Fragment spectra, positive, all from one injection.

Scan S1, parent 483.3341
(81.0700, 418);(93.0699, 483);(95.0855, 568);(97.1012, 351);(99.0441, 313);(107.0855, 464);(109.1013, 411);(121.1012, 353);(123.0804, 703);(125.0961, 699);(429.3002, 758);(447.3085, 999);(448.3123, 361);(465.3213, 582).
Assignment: Best ion formula, uncertain: C27H47O7+. This scan alone may not settle the call. Confidence 0.80. Observed at 3.9 min.
Assigned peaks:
81.0700 C6H9+
93.0699 C7H9+
95.0855 C7H11+
97.1012 C7H13+
99.0441 C5H7O2+
107.0855 C8H11+
109.1013 C8H13+
429.3002 C27H41O4+ (loss of 3 H2O)
447.3085 C27H43O5+ (loss of 2 H2O)
465.3213 C27H45O6+ (loss of H2O)

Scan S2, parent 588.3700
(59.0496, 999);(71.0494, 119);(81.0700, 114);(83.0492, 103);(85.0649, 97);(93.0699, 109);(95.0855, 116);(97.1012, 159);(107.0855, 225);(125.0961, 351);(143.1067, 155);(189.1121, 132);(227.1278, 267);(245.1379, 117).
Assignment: Ion C30H54NO10+, likely [M+NH4]+ of C30H50O10; structure open. Confidence 0.87. Observed at 3.9 min.
Assigned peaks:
59.0496 C3H7O+
71.0494 C4H7O+
81.0700 C6H9+
83.0492 C5H7O+
85.0649 C5H9O+
93.0699 C7H9+
95.0855 C7H11+
97.1012 C7H13+
107.0855 C8H11+
143.1067 C8H15O2+
189.1121 C9H17O4+
227.1278 C12H19O4+
245.1379 C12H21O5+

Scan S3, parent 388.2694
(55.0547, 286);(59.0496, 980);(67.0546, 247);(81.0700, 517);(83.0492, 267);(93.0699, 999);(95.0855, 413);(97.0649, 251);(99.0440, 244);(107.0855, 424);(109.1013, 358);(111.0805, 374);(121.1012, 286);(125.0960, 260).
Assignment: Ion C20H38NO6+, likely [M+NH4]+ of C20H34O6; structure open. Confidence 0.83. Observed at 3.9 min.
Assigned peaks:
55.0547 C4H7+
59.0496 C3H7O+
67.0546 C5H7+
81.0700 C6H9+
83.0492 C5H7O+
93.0699 C7H9+
95.0855 C7H11+
97.0649 C6H9O+
99.0440 C5H7O2+
107.0855 C8H11+
109.1013 C8H13+
111.0805 C7H11O+

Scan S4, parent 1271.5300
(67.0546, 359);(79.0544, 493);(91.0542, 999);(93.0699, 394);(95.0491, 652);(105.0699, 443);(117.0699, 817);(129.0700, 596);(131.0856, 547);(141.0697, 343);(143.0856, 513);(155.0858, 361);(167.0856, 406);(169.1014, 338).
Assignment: Small ions: 169.1014 C13H13+, 155.0858 C12H11+, 143.0856 C11H11+, 141.0697 C11H9+, 131.0856 C10H11+, 129.0700 C10H9+, 117.0699 C9H9+, 105.0699 C8H9+, 93.0699 C7H9+, 91.0542 C7H7+, 79.0544 C6H7+, 67.0546 C5H7+. Observed at 3.9 min.

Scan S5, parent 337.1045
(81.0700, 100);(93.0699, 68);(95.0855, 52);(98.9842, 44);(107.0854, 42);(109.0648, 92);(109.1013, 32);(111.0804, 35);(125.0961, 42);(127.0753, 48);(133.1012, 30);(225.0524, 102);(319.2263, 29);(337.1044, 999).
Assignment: Ion C18H18NaO5+, likely [M+Na]+ of C18H18O5; structure open. This scan alone may not settle the call. Confidence 0.84. Observed at 4.0 min.
Assigned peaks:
81.0700 C6H9+
93.0699 C7H9+
95.0855 C7H11+
107.0854 C8H11+
109.0648 C7H9O+
109.1013 C8H13+
111.0804 C7H11O+
127.0753 C7H11O2+
133.1012 C10H13+
225.0524 C12H10NaO3+
337.1044 C18H18NaO5+ precursor

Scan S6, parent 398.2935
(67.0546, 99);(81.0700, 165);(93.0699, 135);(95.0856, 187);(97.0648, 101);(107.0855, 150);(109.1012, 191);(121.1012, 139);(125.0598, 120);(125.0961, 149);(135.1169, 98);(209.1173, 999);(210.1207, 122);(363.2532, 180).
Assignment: Small ions: 135.1169 C10H15+, 109.1012 C8H13+, 107.0855 C8H11+, 95.0856 C7H11+, 93.0699 C7H9+, 81.0700 C6H9+, 67.0546 C5H7+. Observed at 4.0 min.

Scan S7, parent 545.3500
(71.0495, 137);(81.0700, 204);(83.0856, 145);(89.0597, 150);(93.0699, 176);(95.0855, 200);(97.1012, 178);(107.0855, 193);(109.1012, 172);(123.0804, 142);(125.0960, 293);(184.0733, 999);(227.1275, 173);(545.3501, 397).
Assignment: Small ions: 109.1012 C8H13+, 107.0855 C8H11+, 97.1012 C7H13+, 95.0855 C7H11+, 93.0699 C7H9+, 89.0597 C4H9O2+, 83.0856 C6H11+, 81.0700 C6H9+, 71.0495 C4H7O+. Candidate ion formulas, none certain: C29H53O7S+ 0.21; C32H49O7+ 0.09. Observed at 4.0 min.

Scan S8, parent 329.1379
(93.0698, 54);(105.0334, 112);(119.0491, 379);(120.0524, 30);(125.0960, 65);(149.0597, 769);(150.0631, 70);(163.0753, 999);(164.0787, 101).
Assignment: Tentatively 2-(2-benzoyloxyethoxy)ethyl 4-methylbenzoate, Cc1ccc(C(=O)OCCOCCOC(=O)c2ccccc2)cc1 (C19H20O5, [M+H]+). Likely class: Benzene and substituted derivatives. Confidence 0.61. Observed at 4.0 min.
Assigned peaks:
93.0698 C7H9+
105.0334 C7H5O+
119.0491 C8H7O+
149.0597 C9H9O2+
163.0753 C10H11O2+
Candidates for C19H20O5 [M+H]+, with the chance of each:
2-(2-benzoyloxyethoxy)ethyl 4-methylbenzoate, Cc1ccc(C(=O)OCCOCCOC(=O)c2ccccc2)cc1: 0.61
other: 0.39

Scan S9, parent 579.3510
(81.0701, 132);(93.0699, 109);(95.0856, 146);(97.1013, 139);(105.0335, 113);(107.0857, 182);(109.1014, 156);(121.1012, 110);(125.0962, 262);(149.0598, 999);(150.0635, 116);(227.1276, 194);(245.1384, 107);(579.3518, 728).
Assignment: Small ions: 109.1014 C8H13+, 107.0857 C8H11+, 97.1013 C7H13+, 95.0856 C7H11+, 93.0699 C7H9+, 81.0701 C6H9+. Candidate ion formulas, none certain: C32H51O9+ 0.43. Observed at 4.0 min.

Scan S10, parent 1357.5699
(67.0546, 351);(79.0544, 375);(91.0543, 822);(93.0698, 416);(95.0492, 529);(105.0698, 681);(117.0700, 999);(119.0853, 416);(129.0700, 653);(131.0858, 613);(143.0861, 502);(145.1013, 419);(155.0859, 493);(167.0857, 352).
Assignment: Small ions: 155.0859 C12H11+, 145.1013 C11H13+, 143.0861 C11H11+, 131.0858 C10H11+, 129.0700 C10H9+, 119.0853 C9H11+, 117.0700 C9H9+, 105.0698 C8H9+, 93.0698 C7H9+, 91.0543 C7H7+, 79.0544 C6H7+, 67.0546 C5H7+. Observed at 4.0 min.

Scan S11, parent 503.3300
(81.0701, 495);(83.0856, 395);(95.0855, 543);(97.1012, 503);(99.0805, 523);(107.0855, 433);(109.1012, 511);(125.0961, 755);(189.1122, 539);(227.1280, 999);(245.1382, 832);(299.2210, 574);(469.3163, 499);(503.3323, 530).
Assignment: Best ion formula, uncertain: C25H47N2O8+. Another ion of the same compound would help confirm this. Confidence 0.50. Observed at 4.0 min.
Assigned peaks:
81.0701 C6H9+
83.0856 C6H11+
95.0855 C7H11+
97.1012 C7H13+
99.0805 C6H11O+
107.0855 C8H11+
109.1012 C8H13+
189.1122 C9H17O4+
227.1280 C12H19O4+
245.1382 C12H21O5+
299.2210 C17H31O4+
503.3323 C25H47N2O8+ precursor

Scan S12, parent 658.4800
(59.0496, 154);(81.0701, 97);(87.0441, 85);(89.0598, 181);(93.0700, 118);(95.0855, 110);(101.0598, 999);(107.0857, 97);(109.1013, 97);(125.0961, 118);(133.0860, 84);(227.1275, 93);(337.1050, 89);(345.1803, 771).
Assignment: Candidate ion formulas, none certain: C36H69NO7P+ 0.52. The first would be C36H68NO7P as [M+H]+. Assuming C36H69NO7P+: fragment formulas: 345.1803 C17H30O5P+, 227.1275 C12H19O4+, 109.1013 C8H13+, 107.0857 C8H11+, 101.0598 C5H9O2+, 95.0855 C7H11+, 93.0700 C7H9+, 87.0441 C4H7O2+, 81.0701 C6H9+, 59.0496 C3H7O+. Observed at 4.0 min.

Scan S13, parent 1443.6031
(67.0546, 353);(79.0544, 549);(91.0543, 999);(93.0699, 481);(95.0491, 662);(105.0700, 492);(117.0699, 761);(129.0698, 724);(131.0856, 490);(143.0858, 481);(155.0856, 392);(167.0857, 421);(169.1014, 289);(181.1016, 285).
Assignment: Small ions: 169.1014 C13H13+, 155.0856 C12H11+, 143.0858 C11H11+, 131.0856 C10H11+, 129.0698 C10H9+, 117.0699 C9H9+, 105.0700 C8H9+, 93.0699 C7H9+, 91.0543 C7H7+, 79.0544 C6H7+, 67.0546 C5H7+. Observed at 4.1 min.

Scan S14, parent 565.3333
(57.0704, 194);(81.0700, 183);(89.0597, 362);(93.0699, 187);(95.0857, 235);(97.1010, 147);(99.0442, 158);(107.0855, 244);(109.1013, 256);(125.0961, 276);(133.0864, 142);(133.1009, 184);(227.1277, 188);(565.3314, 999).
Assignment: Best ion formula, uncertain: C29H50NaO9+. Another ion of the same compound would help confirm this. Confidence 0.69. Observed at 4.1 min.
Assigned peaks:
57.0704 C4H9+
81.0700 C6H9+
89.0597 C4H9O2+
93.0699 C7H9+
95.0857 C7H11+
97.1010 C7H13+
99.0442 C5H7O2+
107.0855 C8H11+
109.1013 C8H13+
133.0864 C6H13O3+
133.1009 C10H13+
227.1277 C12H19O4+
565.3314 C29H50NaO9+ precursor

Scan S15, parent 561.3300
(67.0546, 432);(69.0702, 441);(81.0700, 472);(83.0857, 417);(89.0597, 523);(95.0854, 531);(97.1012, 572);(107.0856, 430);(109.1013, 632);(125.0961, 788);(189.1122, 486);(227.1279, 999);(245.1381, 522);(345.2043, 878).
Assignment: Small ions: 109.1013 C8H13+, 107.0856 C8H11+, 97.1012 C7H13+, 95.0854 C7H11+, 89.0597 C4H9O2+, 83.0857 C6H11+, 81.0700 C6H9+, 69.0702 C5H9+, 67.0546 C5H7+. Observed at 4.1 min.

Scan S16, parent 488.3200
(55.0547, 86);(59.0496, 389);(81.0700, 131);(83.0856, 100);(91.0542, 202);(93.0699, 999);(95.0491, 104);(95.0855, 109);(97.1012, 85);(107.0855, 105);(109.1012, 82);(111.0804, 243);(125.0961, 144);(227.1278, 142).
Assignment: Small ions: 109.1012 C8H13+, 107.0855 C8H11+, 97.1012 C7H13+, 95.0855 C7H11+, 93.0699 C7H9+, 91.0542 C7H7+, 83.0856 C6H11+, 81.0700 C6H9+, 59.0496 C3H7O+, 55.0547 C4H7+. Candidate ion formulas, none certain: C25H46NO8+ 0.24. Observed at 4.1 min.

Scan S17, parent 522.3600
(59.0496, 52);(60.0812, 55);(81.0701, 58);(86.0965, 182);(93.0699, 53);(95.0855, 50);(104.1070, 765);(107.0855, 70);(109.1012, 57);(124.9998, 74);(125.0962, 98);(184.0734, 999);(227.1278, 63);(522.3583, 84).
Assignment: Small ions: 109.1012 C8H13+, 107.0855 C8H11+, 104.1070 C5H14NO+, 93.0699 C7H9+, 86.0965 C5H12N+, 81.0701 C6H9+, 60.0812 C3H10N+, 59.0496 C3H7O+. Candidate ion formulas, none certain: C33H48NO4+ 0.47. Observed at 4.1 min.

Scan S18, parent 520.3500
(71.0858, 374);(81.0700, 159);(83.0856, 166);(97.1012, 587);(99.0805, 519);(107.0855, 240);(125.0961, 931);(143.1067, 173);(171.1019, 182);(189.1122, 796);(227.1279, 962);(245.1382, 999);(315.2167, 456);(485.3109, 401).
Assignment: Ion C26H50NO9+, likely [M+NH4]+ of C26H46O9; structure open. Confidence 0.78. Observed at 4.1 min.
Assigned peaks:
71.0858 C5H11+
81.0700 C6H9+
83.0856 C6H11+
97.1012 C7H13+
99.0805 C6H11O+
107.0855 C8H11+
143.1067 C8H15O2+
171.1019 C9H15O3+
189.1122 C9H17O4+
227.1279 C12H19O4+
245.1382 C12H21O5+
315.2167 C17H31O5+
485.3109 C26H45O8+ (loss of H2O + NH3)

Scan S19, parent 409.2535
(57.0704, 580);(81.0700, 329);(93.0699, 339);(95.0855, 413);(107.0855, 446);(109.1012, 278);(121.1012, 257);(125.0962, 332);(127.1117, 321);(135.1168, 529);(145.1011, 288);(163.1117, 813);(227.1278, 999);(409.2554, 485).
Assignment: Small ions: 145.1011 C11H13+, 135.1168 C10H15+, 109.1012 C8H13+, 107.0855 C8H11+, 95.0855 C7H11+, 93.0699 C7H9+, 81.0700 C6H9+, 57.0704 C4H9+. Observed at 4.1 min.

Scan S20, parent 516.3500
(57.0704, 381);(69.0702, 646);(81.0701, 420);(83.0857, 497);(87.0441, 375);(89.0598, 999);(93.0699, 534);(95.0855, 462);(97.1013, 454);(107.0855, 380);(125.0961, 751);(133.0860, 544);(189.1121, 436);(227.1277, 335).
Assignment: Best ion formula, uncertain: C27H50NO8+. Another ion of the same compound would help confirm this. Confidence 0.72. Observed at 4.2 min.
Assigned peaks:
57.0704 C4H9+
69.0702 C5H9+
81.0701 C6H9+
83.0857 C6H11+
87.0441 C4H7O2+
93.0699 C7H9+
95.0855 C7H11+
97.1013 C7H13+
107.0855 C8H11+
189.1121 C9H17O4+
227.1277 C12H19O4+

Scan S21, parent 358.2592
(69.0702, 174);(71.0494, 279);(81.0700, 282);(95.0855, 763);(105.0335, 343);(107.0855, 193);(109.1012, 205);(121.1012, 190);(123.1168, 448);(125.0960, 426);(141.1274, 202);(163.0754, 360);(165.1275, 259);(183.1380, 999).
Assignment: Best ion formula, uncertain: C19H36NO5+. Confidence 0.85. Observed at 4.2 min.
Assigned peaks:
69.0702 C5H9+
71.0494 C4H7O+
81.0700 C6H9+
95.0855 C7H11+
105.0335 C7H5O+
107.0855 C8H11+
109.1012 C8H13+
123.1168 C9H15+
141.1274 C9H17O+
163.0754 C10H11O2+
165.1275 C11H17O+
183.1380 C11H19O2+

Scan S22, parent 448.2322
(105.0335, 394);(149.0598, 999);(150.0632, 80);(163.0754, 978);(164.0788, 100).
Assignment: Ion C24H34NO7+, likely [M+NH4]+ of C24H30O7; structure open. Likely class: Benzene and substituted derivatives. Confidence 0.79. Observed at 4.2 min.
Assigned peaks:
105.0335 C7H5O+
149.0598 C9H9O2+
163.0754 C10H11O2+

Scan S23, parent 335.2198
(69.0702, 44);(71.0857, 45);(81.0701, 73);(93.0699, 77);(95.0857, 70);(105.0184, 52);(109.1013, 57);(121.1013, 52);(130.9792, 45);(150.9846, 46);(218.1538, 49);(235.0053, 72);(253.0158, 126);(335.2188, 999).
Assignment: Small ions: 109.1013 C8H13+, 105.0184 C3H5O4+, 95.0857 C7H11+, 93.0699 C7H9+, 81.0701 C6H9+, 71.0857 C5H11+, 69.0702 C5H9+. Observed at 4.2 min.

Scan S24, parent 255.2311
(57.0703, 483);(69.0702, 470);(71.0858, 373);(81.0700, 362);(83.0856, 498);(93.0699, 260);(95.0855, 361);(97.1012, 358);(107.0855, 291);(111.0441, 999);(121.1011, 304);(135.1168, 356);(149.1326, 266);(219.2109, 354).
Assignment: Composition C16H31O2+; not identified further. Likely class: Fatty Acyls. Confidence 1.00. Observed at 4.2 min.
Assigned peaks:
57.0703 C4H9+
69.0702 C5H9+
71.0858 C5H11+
81.0700 C6H9+
83.0856 C6H11+
93.0699 C7H9+
95.0855 C7H11+
97.1012 C7H13+
107.0855 C8H11+
135.1168 C10H15+
219.2109 C16H27+ (loss of 2 H2O)

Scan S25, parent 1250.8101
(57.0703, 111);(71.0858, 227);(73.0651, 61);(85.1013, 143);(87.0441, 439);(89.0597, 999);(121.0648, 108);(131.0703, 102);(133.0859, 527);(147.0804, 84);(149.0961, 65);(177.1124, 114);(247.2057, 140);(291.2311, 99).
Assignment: Small ions: 89.0597 C4H9O2+, 87.0441 C4H7O2+, 85.1013 C6H13+, 73.0651 C4H9O+, 71.0858 C5H11+, 57.0703 C4H9+. Observed at 4.3 min.

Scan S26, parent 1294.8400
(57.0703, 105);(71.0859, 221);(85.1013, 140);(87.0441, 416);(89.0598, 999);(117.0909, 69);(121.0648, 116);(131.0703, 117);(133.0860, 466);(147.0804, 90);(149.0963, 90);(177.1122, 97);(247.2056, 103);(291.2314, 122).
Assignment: Small ions: 89.0598 C4H9O2+, 87.0441 C4H7O2+, 85.1013 C6H13+, 71.0859 C5H11+, 57.0703 C4H9+. Observed at 4.3 min.

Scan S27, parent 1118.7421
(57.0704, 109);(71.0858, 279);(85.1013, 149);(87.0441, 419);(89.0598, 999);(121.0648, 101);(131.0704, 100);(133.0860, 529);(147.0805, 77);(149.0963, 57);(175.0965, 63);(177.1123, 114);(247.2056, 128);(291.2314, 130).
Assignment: Small ions: 89.0598 C4H9O2+, 87.0441 C4H7O2+, 85.1013 C6H13+, 71.0858 C5H11+, 57.0704 C4H9+. Observed at 4.3 min.

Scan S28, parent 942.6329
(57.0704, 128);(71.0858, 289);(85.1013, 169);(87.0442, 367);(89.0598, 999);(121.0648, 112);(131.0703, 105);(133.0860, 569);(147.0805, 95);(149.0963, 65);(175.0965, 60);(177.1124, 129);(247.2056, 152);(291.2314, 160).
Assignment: Tentatively CCCCCCCCCc1ccc(OCCOCCOCCOCCOCCOCCOCCOCCOCCOCCOCCOCCOCCOCCOCCOCCO)cc1 or a related isomer (C47H88O17, [M+NH4]+). Confidence 0.52. Observed at 4.4 min.
Assigned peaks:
57.0704 C4H9+
71.0858 C5H11+
85.1013 C6H13+
87.0442 C4H7O2+
89.0598 C4H9O2+
121.0648 C8H9O+
131.0703 C6H11O3+
133.0860 C6H13O3+
147.0805 C10H11O+
149.0963 C10H13O+
175.0965 C8H15O4+
177.1124 C8H17O4+
247.2056 C17H27O+
291.2314 C19H31O2+
Candidates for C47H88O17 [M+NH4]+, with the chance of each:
CCCCCCCCCc1ccc(OCCOCCOCCOCCOCCOCCOCCOCCOCCOCCOCCOCCOCCOCCOCCOCCO)cc1: 0.37
CCCCCCC(C)(C)c1ccc(OCCOCCOCCOCCOCCOCCOCCOCCOCCOCCOCCOCCOCCOCCOCCOCCO)cc1: 0.07
CCCCCC(C)(CC)c1ccc(OCCOCCOCCOCCOCCOCCOCCOCCOCCOCCOCCOCCOCCOCCOCCOCCO)cc1: 0.06
CCCC(C)(CC(C)C)c1ccc(OCCOCCOCCOCCOCCOCCOCCOCCOCCOCCOCCOCCOCCOCCOCCOCCO)cc1: 0.06
other: 0.44

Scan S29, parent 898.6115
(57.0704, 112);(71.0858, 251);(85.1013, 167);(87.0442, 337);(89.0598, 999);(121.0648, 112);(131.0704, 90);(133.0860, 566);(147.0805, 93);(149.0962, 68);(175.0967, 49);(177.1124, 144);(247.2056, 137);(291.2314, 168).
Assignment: Tentatively CCCCCCCCCc1ccc(OCCOCCOCCOCCOCCOCCOCCOCCOCCOCCOCCOCCOCCOCCOCCO)cc1 or a related isomer (C45H84O16, [M+NH4]+). Confidence 0.52. Observed at 4.4 min.
Assigned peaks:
57.0704 C4H9+
71.0858 C5H11+
85.1013 C6H13+
87.0442 C4H7O2+
89.0598 C4H9O2+
121.0648 C8H9O+
131.0704 C6H11O3+
133.0860 C6H13O3+
147.0805 C10H11O+
149.0962 C10H13O+
175.0967 C8H15O4+
177.1124 C8H17O4+
247.2056 C17H27O+
291.2314 C19H31O2+
Candidates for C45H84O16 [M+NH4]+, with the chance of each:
CCCCCCCCCc1ccc(OCCOCCOCCOCCOCCOCCOCCOCCOCCOCCOCCOCCOCCOCCOCCO)cc1: 0.39
CCC(C)CCC(CC)c1ccc(OCCOCCOCCOCCOCCOCCOCCOCCOCCOCCOCCOCCOCCOCCOCCO)cc1: 0.04
other: 0.57

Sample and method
Organism or sample type: Homo sapiens
Mass spectrometer: Q Exactive
Study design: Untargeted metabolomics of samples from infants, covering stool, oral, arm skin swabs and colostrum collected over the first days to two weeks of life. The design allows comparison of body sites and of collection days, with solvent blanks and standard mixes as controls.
Extract: ethanol-water (9:1)
Time: day 6
Material: oral cavity swab
Method: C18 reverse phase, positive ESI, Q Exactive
